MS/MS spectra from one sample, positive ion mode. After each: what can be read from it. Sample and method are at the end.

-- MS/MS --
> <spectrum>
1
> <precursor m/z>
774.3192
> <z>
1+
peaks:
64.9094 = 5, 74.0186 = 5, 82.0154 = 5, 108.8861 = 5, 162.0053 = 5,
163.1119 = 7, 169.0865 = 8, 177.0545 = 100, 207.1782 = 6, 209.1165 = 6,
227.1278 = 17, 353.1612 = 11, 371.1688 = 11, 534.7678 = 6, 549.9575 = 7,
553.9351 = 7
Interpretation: Small ions: 169.0865 C9H13O3+, 163.1119 C11H15O+. Elutes at 4.7 min.

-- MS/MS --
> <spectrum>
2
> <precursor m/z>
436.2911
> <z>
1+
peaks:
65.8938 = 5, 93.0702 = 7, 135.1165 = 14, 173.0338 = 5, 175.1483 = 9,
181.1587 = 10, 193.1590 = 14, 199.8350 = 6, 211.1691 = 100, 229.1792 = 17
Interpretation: Tentative formulas, best first: C21H42NO8+, score 0.86. If right, neutral C21H38O8, [M+NH4]+. Under C21H42NO8+: main product ions: 229.1792 C13H25O3+, 211.1691 C13H23O2+, 193.1590 C13H21O+, 181.1587 C12H21O+, 175.1483 C13H19+, 135.1165 C10H15+, 93.0702 C7H9+. Elutes at 4.7 min.

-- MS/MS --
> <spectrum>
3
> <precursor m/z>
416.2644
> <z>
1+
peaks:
85.0654 = 6 (C5H9O+), 133.1012 = 90 (C10H13+), 137.0961 = 33 (C9H13O+), 149.1323 = 9 (C11H17+), 173.1325 = 5 (C13H17+),
191.1429 = 100 (C13H19O+), 209.1535 = 39 (C13H21O2+), 307.1052 = 5
Interpretation: Likely formula C21H34O7 ([M+NH4]+, ion C21H38NO7+). Elutes at 4.7 min.

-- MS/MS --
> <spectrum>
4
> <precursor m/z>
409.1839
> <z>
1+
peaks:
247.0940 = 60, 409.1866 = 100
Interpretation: Tentative formulas, best first: C19H30NaO8+, score 0.19. Elutes at 4.8 min.

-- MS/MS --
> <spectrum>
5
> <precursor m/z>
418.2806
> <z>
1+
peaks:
109.1014 = 25 (C8H13+), 119.0857 = 18 (C9H11+), 135.1170 = 40 (C10H15+), 175.1483 = 26 (C13H19+), 193.1587 = 51 (C13H21O+),
211.1692 = 100 (C13H23O2+)
Interpretation: Likely formula C21H36O7 ([M+NH4]+, ion C21H40NO7+). Elutes at 4.8 min.

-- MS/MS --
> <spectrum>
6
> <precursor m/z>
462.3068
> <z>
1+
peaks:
71.0499 = 9 (C4H7O+), 95.0860 = 8 (C7H11+), 107.0854 = 5 (C8H11+), 109.1014 = 6 (C8H13+), 121.1015 = 6 (C9H13+),
123.1171 = 4 (C9H15+), 125.0962 = 19 (C8H13O+), 127.1121 = 5 (C8H15O+), 133.1012 = 31 (C10H13+), 143.1068 = 48 (C8H15O2+),
145.1011 = 7 (C11H13+), 147.1169 = 9 (C11H15+), 149.1323 = 16 (C11H17+), 151.1115 = 5 (C10H15O+), 159.1169 = 9 (C12H15+),
161.1318 = 4 (C12H17+), 167.1429 = 100 (C11H19O+), 169.1225 = 4 (C10H17O2+), 201.1633 = 12 (C15H21+), 219.1742 = 81 (C15H23O+),
237.1846 = 20 (C15H25O2+)
Interpretation: Likely formula C23H40O8 ([M+NH4]+, ion C23H44NO8+). Elutes at 5.1 min.

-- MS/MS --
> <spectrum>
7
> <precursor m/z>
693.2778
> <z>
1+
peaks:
204.0655 = 12 (C11H10NO3+), 301.1182 = 48 (C16H17N2O4+), 319.1289 = 100 (C16H19N2O5+), 325.1186 = 7 (C18H17N2O4+), 336.4057 = 5,
337.1386 = 18 (C16H21N2O6+)
Interpretation: Ion formula probably C35H41N4O11+. Class: Tetrapyrroles and derivatives. Elutes at 4.7 min.

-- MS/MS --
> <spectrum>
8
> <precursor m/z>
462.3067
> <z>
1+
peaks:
71.0498 = 23 (C4H7O+), 81.0706 = 10 (C6H9+), 85.0291 = 8 (C4H5O2+), 85.0653 = 100 (C5H9O+), 93.0703 = 31 (C7H9+),
95.0861 = 9 (C7H11+), 105.0702 = 5 (C8H9+), 107.0858 = 16 (C8H11+), 109.1012 = 11 (C8H13+), 119.0854 = 6 (C9H11+),
121.1014 = 10 (C9H13+), 133.1008 = 8 (C10H13+), 135.1171 = 21 (C10H15+), 137.0962 = 18 (C9H13O+), 145.0495 = 9 (C6H9O4+),
145.1008 = 9 (C11H13+), 147.1165 = 11 (C11H15+), 149.1325 = 33 (C11H17+), 151.1117 = 17 (C10H15O+), 159.1171 = 5 (C12H15+),
176.9016 = 4, 201.1633 = 10 (C15H21+), 203.1794 = 6 (C15H23+), 336.9373 = 5
Interpretation: Likely formula C23H40O8 ([M+NH4]+, ion C23H44NO8+). Elutes at 4.7 min.

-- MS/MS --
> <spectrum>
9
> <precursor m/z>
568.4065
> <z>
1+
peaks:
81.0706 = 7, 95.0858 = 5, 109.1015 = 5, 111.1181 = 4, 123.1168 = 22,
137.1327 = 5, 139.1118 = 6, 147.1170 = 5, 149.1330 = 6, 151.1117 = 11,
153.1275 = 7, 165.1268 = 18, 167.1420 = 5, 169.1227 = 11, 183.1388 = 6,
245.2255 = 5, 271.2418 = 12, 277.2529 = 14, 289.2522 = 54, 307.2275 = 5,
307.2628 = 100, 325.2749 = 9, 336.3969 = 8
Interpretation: Small ions: 169.1227 C10H17O2+, 153.1275 C10H17O+, 151.1117 C10H15O+, 149.1330 C11H17+, 147.1170 C11H15+, 139.1118 C9H15O+, 137.1327 C10H17+, 123.1168 C9H15+, 95.0858 C7H11+, 81.0706 C6H9+. Elutes at 4.9 min.

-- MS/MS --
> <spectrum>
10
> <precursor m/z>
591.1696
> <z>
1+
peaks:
321.0580 = 100 (C13H14NaO8+), 429.1156 = 31 (C20H22NaO9+), 591.1674 = 38 (C26H32NaO14+ (precursor))
Interpretation: [M+Na]+ of C26H32O14; a weak lead is O=C(OCc1ccccc1)c1c(OC2OC(CO)C(O)C(O)C2O)cccc1OC1OC(CO)C(O)C(O)C1O or something close to it. Elutes at 4.8 min.
Possible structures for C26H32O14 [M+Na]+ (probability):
- O=C(OCc1ccccc1)c1c(OC2OC(CO)C(O)C(O)C2O)cccc1OC1OC(CO)C(O)C(O)C1O (0.21)
- O=C(OCc1ccccc1)c1cccc(OC2OC(CO)C(O)C(O)C2O)c1OC1OC(CO)C(O)C(O)C1O (0.03)
- something else (0.76)

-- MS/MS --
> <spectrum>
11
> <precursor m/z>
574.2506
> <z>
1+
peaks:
107.0859 = 5 (C8H11+), 109.0287 = 7 (C6H5O2+), 127.0392 = 12 (C6H7O3+), 163.1116 = 31 (C11H15O+), 167.1065 = 13 (C10H15O2+),
169.0859 = 43 (C9H13O3+), 181.1221 = 18 (C11H17O2+), 185.1174 = 5 (C10H17O3+), 191.1064 = 29 (C12H15O2+), 209.1171 = 39 (C12H17O3+),
227.1277 = 100 (C12H19O4+), 269.1384 = 7 (C14H21O5+), 335.1490 = 6 (C18H23O6+), 353.1596 = 41 (C18H25O7+), 371.1705 = 28 (C18H27O8+)
Interpretation: Ion formula probably C26H40NO13+. This scan alone may not settle the call. Elutes at 4.8 min.

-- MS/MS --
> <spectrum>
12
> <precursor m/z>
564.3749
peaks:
85.0289 = 18 (C4H5O2+), 85.0656 = 11 (C5H9O+), 97.0287 = 4 (C5H5O2+), 116.1072 = 28 (C6H14NO+), 121.0287 = 6 (C7H5O2+),
127.0390 = 7 (C6H7O3+), 139.0389 = 56 (C7H7O3+), 145.0494 = 24 (C6H9O4+), 163.0605 = 9 (C6H11O5+), 229.1075 = 4 (C11H17O5+),
278.1601 = 15 (C12H24NO6+), 366.1556 = 2, 366.3005 = 4 (C22H40NO3+), 384.3116 = 11 (C22H42NO4+), 402.3206 = 43 (C22H44NO5+),
495.3026 = 2, 514.9377 = 3, 546.3658 = 7 (C28H52NO9+ (H2O lost)), 564.3749 = 100 (C28H54NO10+ (precursor))
Interpretation: Likely formula C28H53NO10 ([M+H]+, ion C28H54NO10+). Elutes at 5.0 min.

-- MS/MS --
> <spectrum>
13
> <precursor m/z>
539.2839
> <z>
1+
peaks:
69.9270 = 1, 134.1596 = 1, 137.0601 = 2 (C8H9O2+), 207.0643 = 3, 336.3901 = 2,
359.2167 = 1, 361.2365 = 7, 385.1829 = 13 (C17H30NaO8+), 411.2002 = 2, 469.2400 = 13 (C22H38NaO9+ (C4H6O lost)),
539.2825 = 100 (C26H44NaO10+ (precursor))
Interpretation: Ion formula probably C26H44NaO10+. Elutes at 5.0 min.

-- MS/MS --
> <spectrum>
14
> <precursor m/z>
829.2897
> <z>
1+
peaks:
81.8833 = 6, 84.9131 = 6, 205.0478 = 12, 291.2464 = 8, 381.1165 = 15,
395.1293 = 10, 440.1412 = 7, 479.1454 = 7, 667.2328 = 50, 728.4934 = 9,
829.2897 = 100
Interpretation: Ion formula probably C39H50NaO18+. This scan alone may not settle the call. Elutes at 5.0 min.

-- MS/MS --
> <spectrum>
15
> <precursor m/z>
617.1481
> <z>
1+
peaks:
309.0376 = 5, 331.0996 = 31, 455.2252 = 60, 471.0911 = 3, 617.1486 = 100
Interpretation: Composition C27H30NaO15+; not identified further. Elutes at 4.6 min.

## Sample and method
Source: Aloiampelos ciliaris
Acquired on: Orbitrap Fusion
Material: leaf
Setting: botanical garden, adult live plants
Study: UM Matthaei botanical garden & Herbarium
Keywords: Plant peptides
